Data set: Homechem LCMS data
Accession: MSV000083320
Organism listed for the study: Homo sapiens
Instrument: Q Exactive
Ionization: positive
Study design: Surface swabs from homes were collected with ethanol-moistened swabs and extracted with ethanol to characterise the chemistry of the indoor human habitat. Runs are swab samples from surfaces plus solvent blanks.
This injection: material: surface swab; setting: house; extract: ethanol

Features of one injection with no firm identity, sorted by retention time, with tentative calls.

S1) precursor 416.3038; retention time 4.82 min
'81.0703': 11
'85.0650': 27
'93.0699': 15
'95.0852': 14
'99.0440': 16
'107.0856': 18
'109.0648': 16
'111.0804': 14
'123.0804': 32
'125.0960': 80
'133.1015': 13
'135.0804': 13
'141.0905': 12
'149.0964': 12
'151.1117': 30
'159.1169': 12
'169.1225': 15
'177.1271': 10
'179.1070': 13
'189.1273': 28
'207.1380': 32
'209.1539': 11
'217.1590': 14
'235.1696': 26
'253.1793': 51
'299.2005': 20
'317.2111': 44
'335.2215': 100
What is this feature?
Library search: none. No formula scored well. Low-mass fragments fit 169.1225 C10H17O2+, 159.1169 C12H15+, 151.1117 C10H15O+, 149.0964 C10H13O+, 133.1015 C10H13+, 111.0804 C7H11O+, 109.0648 C7H9O+, 107.0856 C8H11+, 99.0440 C5H7O2+, 95.0852 C7H11+, 93.0699 C7H9+, 85.0650 C5H9O+, 81.0703 C6H9+.

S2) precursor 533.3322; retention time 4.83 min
'79.0543': 19 = C6H7+
'81.0701': 13 = C6H9+
'83.0857': 67 = C6H11+
'93.0698': 12 = C7H9+
'97.1012': 67 = C7H13+
'107.0854': 29 = C8H11+
'111.0804': 40 = C7H11O+
'125.0960': 100
'129.0906': 19 = C7H13O2+
'139.0754': 10 = C8H11O2+
'143.1063': 18 = C8H15O2+
'153.0911': 12 = C9H13O2+
'157.0856': 21 = C8H13O3+
'171.1025': 16
'175.0964': 32 = C8H15O4+
'189.1123': 60 = C9H17O4+
'213.1122': 10 = C11H17O4+
'217.1431': 23 = C11H21O4+
'227.1277': 26 = C12H19O4+
'245.1377': 30 = C12H21O5+
'345.2282': 13 = C18H33O6+
'355.2119': 24 = C19H31O6+
'359.2430': 13 = C19H35O6+
'369.2251': 20
'373.2227': 48 = C19H33O7+
'387.2372': 32 = C20H35O7+
'497.3082': 17
'515.3226': 20 = C27H47O9+ loss of H2O
Which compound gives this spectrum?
Ion formula probably C27H49O10+.

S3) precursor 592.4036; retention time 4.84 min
'79.0544': 8 = C6H7+
'81.0699': 9 = C6H9+
'83.0856': 40 = C6H11+
'93.0699': 9 = C7H9+
'97.1012': 30 = C7H13+
'107.0855': 15 = C8H11+
'109.1012': 11 = C8H13+
'111.0804': 27 = C7H11O+
'125.0960': 53
'139.0753': 18 = C8H11O2+
'153.0911': 12 = C9H13O2+
'157.0859': 23 = C8H13O3+
'171.1015': 14 = C9H15O3+
'175.0965': 31 = C8H15O4+
'189.1121': 41 = C9H17O4+
'213.1120': 74 = C11H17O4+
'227.1278': 100 = C12H19O4+
'231.1224': 10 = C11H19O5+
'245.1381': 26 = C12H21O5+
'369.1903': 13
'383.2061': 24
'387.2004': 19
'399.2376': 21
'401.2167': 32
'439.2694': 17
'521.2736': 8
'539.2834': 18
'557.2956': 15
Identity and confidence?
Ion formula probably C30H58NO10+. This ion alone may not settle the call. (p = 0.52)
